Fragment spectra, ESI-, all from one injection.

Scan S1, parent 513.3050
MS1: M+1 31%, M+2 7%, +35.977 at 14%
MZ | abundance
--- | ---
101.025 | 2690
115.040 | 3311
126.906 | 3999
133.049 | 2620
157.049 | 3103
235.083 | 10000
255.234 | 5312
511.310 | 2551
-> Best ion formula, uncertain: C25H46NaO9-. Another ion of the same compound would help confirm this. RT = 480 s

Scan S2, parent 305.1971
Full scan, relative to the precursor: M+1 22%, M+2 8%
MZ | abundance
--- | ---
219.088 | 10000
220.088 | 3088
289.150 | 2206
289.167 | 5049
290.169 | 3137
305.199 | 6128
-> Best ion formula, uncertain: C15H29O6-. A better scan would help confirm this. RT = 501 s

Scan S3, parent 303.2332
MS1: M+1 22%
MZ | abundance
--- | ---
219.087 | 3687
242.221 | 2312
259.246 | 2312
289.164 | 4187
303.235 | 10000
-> Best ion formula, uncertain: C20H31O2-. RT = 503 s

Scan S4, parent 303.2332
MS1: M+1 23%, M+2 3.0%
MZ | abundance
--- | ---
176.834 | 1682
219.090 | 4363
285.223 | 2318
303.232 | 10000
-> Ion C20H31O2-, likely [M-H]- of C20H32O2; structure open. RT = 504 s

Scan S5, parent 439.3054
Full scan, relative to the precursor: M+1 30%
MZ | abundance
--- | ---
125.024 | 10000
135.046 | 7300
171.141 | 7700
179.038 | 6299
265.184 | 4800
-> Best ion formula, uncertain: C25H43O6-. A better scan would help confirm this. RT = 506 s

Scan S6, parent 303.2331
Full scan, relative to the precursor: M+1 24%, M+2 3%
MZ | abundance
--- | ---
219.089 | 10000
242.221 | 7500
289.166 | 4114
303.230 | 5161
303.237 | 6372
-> Best ion formula, uncertain: C20H31O2-. Some main peaks are unassigned, so the spectrum may be mixed. RT = 508 s

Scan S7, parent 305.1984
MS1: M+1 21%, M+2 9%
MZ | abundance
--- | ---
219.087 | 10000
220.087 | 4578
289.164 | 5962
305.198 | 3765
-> Best ion formula, uncertain: C15H29O6-. A better scan would help confirm this. RT = 510 s

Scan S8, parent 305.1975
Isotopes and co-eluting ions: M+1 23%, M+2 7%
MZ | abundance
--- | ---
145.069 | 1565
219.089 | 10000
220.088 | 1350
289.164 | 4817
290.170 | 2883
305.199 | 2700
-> Best ion formula, uncertain: C15H29O6-. A better scan would help confirm this. RT = 514 s

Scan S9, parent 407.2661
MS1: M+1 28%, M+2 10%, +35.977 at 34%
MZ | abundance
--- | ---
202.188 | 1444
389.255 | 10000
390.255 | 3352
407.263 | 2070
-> Best ion formula, uncertain: C20H39O8-. A better scan would help confirm this. Estimated probability 0.79. RT = 515 s.
Assigned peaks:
407.263 = C20H39O8- precursor
389.255 = C20H37O7- loss of H2O

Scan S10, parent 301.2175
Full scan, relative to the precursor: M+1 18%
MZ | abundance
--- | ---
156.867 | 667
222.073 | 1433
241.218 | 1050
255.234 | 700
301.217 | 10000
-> Ion formula C20H29O2-; adduct and structure open. A better scan would help confirm this. RT = 518 s

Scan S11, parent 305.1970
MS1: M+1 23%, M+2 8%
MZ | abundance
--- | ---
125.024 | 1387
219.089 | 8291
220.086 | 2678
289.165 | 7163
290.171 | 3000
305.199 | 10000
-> Best ion formula, uncertain: C15H29O6-. A better scan would help confirm this. RT = 519 s

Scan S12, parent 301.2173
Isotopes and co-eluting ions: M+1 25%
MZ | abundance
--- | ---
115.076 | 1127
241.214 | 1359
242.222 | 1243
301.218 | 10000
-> Ion C20H29O2-, likely [M-H]- of C20H30O2; structure open. RT = 519 s

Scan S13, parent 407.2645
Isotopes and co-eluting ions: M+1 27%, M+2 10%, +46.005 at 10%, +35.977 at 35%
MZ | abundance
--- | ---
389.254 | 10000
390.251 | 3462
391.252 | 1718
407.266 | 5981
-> Best ion formula, uncertain: C20H39O8-. A better scan would help confirm this. Estimated probability 0.73. RT = 520 s.
Assigned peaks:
407.266 = C20H39O8- precursor
389.254 = C20H37O7- loss of H2O

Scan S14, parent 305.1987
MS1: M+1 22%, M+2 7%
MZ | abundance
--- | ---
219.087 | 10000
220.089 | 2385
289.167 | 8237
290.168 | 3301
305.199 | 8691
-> Best ion formula, uncertain: C15H29O6-. A better scan would help confirm this. RT = 523 s

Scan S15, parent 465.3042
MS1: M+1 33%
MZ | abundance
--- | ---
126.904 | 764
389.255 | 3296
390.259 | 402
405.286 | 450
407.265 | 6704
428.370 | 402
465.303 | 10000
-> No confident formula. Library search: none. RT = 526 s

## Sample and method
Organism or sample type: Asparagopsis taxiformis
MS platform: Bruker timsTOF
Study design: Seasonal survey of the red alga Asparagopsis taxiformis at Mediterranean sites, linking metabolite profiles to season and seawater temperature. Extracts of gametophytes were separated into crude and vacuum liquid chromatography fractions and profiled by LC-MS/MS.
Run details: time: Summer; sampling year: 2022; material: gametophyte thalli; sample source: sample
Data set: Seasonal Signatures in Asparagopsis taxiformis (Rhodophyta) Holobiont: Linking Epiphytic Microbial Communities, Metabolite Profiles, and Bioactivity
